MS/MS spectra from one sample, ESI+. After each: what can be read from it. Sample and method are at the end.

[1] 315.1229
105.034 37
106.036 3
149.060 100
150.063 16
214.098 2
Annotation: Formula candidates: C18H19O5+, score 0.91. If right, neutral C18H18O5, [M+H]+. Under C18H19O5+: main product ions: 149.060 C9H9O2+, 105.034 C7H5O+. Eluted at 337 s.

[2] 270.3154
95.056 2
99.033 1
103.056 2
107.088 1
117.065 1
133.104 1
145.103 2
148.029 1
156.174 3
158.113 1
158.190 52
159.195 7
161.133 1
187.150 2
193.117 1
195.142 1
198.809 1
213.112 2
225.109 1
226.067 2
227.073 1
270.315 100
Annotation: [M]+ of C18H40N; best candidate, uncertain: Dimethyldioctylammonium, CCCCCCCC[N+](C)(C)CCCCCCCC. Class: Organonitrogen compounds. A better scan would help confirm this. Estimated probability 0.57. Eluted at 345 s.
Candidates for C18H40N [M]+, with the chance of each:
  57% Dimethyldioctylammonium, CCCCCCCC[N+](C)(C)CCCCCCCC
  43% none of these
Fragment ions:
  m/z 156.174 C10H22N+
  m/z 158.190 C10H24N+
  m/z 270.315 precursor

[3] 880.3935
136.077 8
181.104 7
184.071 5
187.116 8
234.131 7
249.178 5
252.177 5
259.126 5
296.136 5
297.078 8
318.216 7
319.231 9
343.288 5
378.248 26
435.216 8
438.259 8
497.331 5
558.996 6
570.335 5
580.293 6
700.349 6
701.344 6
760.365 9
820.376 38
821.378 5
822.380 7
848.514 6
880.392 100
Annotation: Neutral losses: C2H4O2 to 820.376. Eluted at 352 s.

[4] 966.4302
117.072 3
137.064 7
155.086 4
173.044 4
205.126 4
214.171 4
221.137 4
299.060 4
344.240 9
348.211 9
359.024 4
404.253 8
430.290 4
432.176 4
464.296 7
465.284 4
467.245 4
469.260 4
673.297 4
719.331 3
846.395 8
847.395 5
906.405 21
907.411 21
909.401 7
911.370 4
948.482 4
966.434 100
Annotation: Small ions: 155.086 C12H11+. Eluted at 357 s.

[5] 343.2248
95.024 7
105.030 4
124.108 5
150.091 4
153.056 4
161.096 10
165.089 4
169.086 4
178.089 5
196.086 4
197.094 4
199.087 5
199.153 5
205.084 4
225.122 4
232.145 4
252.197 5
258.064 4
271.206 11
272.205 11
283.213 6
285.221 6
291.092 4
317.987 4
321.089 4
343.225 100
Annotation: Best ion formula, uncertain: C20H32NaO3+. This ion alone may not settle the call. Eluted at 357 s.

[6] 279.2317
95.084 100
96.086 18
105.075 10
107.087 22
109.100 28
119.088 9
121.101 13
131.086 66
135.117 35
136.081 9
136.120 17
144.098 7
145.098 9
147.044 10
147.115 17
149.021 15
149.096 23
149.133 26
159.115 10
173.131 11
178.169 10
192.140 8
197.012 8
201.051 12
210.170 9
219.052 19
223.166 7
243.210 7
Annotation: Composition C18H31O2+; not identified further. A better scan would help confirm this. Eluted at 365 s.

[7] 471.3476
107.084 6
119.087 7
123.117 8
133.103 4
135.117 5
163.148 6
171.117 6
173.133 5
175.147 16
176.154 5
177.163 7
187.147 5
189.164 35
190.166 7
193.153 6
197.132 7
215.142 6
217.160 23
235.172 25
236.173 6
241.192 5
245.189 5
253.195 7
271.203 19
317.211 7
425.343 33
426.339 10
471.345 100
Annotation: [M+H]+ of C30H46O4; best candidate, uncertain: enoxolone, CC1(C(=O)O)CCC2(C)CCC3(C)C(=CC(=O)C4C5(C)CCC(O)C(C)(C)C5CCC43C)C2C1. Estimated probability 0.57. Eluted at 370 s.
Candidates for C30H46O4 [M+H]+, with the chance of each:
  57% enoxolone, CC1(C(=O)O)CCC2(C)CCC3(C)C(=CC(=O)C4C5(C)CCC(O)C(C)(C)C5CCC43C)C2C1
  7% Obtusilin, CC1CCC2(C(=O)O)CCC3(C)C(=CC(=O)C4C5(C)CCC(O)C(C)(C)C5CCC43C)C2C1C
  5% CC1(C)CCC2(C(=O)O)CCC3(C)C(=CC(=O)C4C5(C)CCC(O)C(C)(C)C5CCC43C)C2C1
  31% none of these
Fragment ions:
  m/z 107.084 C8H11+
  m/z 123.117 C9H15+
  m/z 135.117 C10H15+
  m/z 163.148 C12H19+
  m/z 171.117 C13H15+
  m/z 173.133 C13H17+
  m/z 177.163 C13H21+
  m/z 187.147 C14H19+
  m/z 189.164 C14H21+
  m/z 197.132 C15H17+
  m/z 215.142 C15H19O+
  m/z 217.160 C15H21O+
  m/z 245.189 C17H25O+
  m/z 253.195 C19H25+
  m/z 317.211 C20H29O3+
  m/z 425.343 C29H45O2+ (loss of CH2O2)
  m/z 471.345 precursor

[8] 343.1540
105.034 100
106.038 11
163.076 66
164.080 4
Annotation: [M+H]+ of C20H22O5; best candidate, uncertain: Di(propylene glycol) dibenzoate, CC(COCC(C)OC(=O)c1ccccc1)OC(=O)c1ccccc1. Class: Benzene and substituted derivatives. Estimated probability 0.60. Eluted at 375 s.
Candidates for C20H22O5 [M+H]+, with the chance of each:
  60% Di(propylene glycol) dibenzoate, CC(COCC(C)OC(=O)c1ccccc1)OC(=O)c1ccccc1
  11% 2-(2-benzoyloxypropoxy)propyl benzoate, CC(COC(=O)c1ccccc1)OCC(C)OC(=O)c1ccccc1
  10% 3-(3-benzoyloxypropoxy)propyl benzoate, O=C(OCCCOCCCOC(=O)c1ccccc1)c1ccccc1
  9% 2-(1-benzoyloxypropan-2-yloxy)propyl benzoate, CC(COC(=O)c1ccccc1)OC(C)COC(=O)c1ccccc1
  10% none of these
Fragment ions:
  m/z 105.034 C7H5O+
  m/z 163.076 C10H11O2+

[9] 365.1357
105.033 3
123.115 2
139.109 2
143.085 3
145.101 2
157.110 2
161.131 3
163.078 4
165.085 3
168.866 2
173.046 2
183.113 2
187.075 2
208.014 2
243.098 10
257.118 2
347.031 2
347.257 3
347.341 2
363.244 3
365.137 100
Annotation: Best ion formula, uncertain: C20H22NaO5+. Eluted at 376 s.

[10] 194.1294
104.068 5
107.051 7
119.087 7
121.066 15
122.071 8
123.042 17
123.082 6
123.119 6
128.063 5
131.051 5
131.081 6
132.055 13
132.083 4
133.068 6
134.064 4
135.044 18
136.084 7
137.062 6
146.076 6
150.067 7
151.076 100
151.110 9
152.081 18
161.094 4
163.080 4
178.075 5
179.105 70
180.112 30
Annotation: Best ion formula, uncertain: C10H16N3O+. This spectrum alone may not be enough to confirm it. Eluted at 380 s.

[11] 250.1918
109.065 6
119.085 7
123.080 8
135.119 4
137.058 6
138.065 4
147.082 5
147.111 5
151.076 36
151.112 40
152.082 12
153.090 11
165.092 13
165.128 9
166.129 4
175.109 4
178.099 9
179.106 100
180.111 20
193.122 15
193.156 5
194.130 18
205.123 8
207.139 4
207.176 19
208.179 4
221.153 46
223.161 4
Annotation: Neutral losses: C4H8 to 194.130. Small ions: 165.128 C11H17O+, 151.112 C10H15O+, 119.085 C9H11+, 109.065 C7H9O+. Eluted at 380 s.

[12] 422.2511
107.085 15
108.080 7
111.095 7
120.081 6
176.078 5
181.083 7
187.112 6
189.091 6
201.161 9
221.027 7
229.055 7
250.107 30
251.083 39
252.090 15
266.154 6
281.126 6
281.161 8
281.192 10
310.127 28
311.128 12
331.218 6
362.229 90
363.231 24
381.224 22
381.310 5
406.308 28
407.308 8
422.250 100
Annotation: Neutral losses: C2H4O2 to 362.229. Small ions: 120.081 C8H10N+, 108.080 C7H10N+. Eluted at 381 s.

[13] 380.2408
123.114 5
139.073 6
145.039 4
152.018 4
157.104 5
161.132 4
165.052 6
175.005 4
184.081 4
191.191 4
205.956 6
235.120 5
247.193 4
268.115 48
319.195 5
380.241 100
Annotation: Ion C19H35NNaO5+, likely [M+Na]+ of C19H35NO5; structure open. Class: Carboxylic acids and derivatives. This ion alone may not settle the call. Estimated probability 0.84. Eluted at 386 s.
Fragment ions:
  m/z 139.073 C6H12NaO2+
  m/z 161.132 C12H17+
  m/z 165.052 C7H10NaO3+
  m/z 268.115 C11H19NNaO5+
  m/z 380.241 precursor

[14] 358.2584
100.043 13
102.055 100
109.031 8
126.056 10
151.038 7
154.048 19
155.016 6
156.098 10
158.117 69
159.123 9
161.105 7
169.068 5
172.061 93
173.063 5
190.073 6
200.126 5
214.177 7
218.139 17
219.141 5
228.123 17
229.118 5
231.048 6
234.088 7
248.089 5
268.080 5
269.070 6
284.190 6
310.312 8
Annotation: Best ion formula, uncertain: C19H36NO5+. A better scan would help confirm this. Estimated probability 0.86. Eluted at 387 s.
Fragment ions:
  m/z 102.055 C4H8NO2+
  m/z 158.117 C8H16NO2+
  m/z 172.061 C7H10NO4+
  m/z 218.139 C10H20NO4+
  m/z 228.123 C11H18NO4+

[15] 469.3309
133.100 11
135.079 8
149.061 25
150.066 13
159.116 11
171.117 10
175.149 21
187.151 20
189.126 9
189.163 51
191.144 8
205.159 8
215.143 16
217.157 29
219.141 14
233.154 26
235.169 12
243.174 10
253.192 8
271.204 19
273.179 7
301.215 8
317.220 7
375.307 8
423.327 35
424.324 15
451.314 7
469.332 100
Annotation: Composition C30H45O4+; not identified further. Eluted at 388 s.

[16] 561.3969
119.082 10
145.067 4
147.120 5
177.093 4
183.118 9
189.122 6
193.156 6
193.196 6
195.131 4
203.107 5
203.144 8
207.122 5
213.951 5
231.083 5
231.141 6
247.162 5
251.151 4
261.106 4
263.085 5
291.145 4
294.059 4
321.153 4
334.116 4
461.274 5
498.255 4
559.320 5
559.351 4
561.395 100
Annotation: Best ion formula, uncertain: C28H58NaO9+. This ion alone may not settle the call. Eluted at 390 s.

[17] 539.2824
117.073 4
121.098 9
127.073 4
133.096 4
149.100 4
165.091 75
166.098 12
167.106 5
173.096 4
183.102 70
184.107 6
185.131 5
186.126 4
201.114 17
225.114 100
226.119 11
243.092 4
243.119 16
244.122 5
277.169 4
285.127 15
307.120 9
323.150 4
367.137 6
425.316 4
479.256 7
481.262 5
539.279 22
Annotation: Ion C26H44NaO10+, likely [M+Na]+ of C26H44O10; structure open. Class: Carboxylic acids and derivatives. Estimated probability 0.94. Eluted at 393 s.
Fragment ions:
  m/z 127.073 C5H12NaO2+
  m/z 165.091 C10H13O2+
  m/z 166.098 C10H14O2+•
  m/z 167.106 C10H15O2+
  m/z 183.102 C10H15O3+
  m/z 243.119 C10H20NaO5+
  m/z 285.127 C21H17O+
  m/z 367.137 C16H24NaO8+
  m/z 539.279 precursor

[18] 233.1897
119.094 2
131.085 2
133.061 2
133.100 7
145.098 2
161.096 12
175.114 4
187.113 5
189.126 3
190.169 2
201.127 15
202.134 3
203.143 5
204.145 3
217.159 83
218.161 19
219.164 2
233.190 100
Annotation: Ion C16H25O+, likely [M+H]+ of C16H24O; structure open. A better scan would help confirm this. Estimated probability 0.80. Eluted at 395 s.
Fragment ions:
  m/z 133.100 C10H13+
  m/z 161.096 C11H13O+ (loss of C5H12)
  m/z 203.143 C14H19O+ (loss of C2H6)
  m/z 217.159 C15H21O+ (loss of CH4)
  m/z 233.190 precursor

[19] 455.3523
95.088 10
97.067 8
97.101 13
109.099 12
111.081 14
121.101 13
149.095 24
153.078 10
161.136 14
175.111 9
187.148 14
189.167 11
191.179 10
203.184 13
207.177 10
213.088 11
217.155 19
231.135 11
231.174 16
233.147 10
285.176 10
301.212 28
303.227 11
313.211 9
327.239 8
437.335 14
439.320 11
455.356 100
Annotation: Small ions: 121.101 C9H13+, 111.081 C7H11O+, 97.101 C7H13+. Eluted at 399 s.

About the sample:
Sample origin: Atta texana
Acquired on: maXis
Material: fungus garden
Setting: fungus garden layer C
Method: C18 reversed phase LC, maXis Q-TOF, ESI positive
Extract: dichloromethane-methanol (2:1)
Data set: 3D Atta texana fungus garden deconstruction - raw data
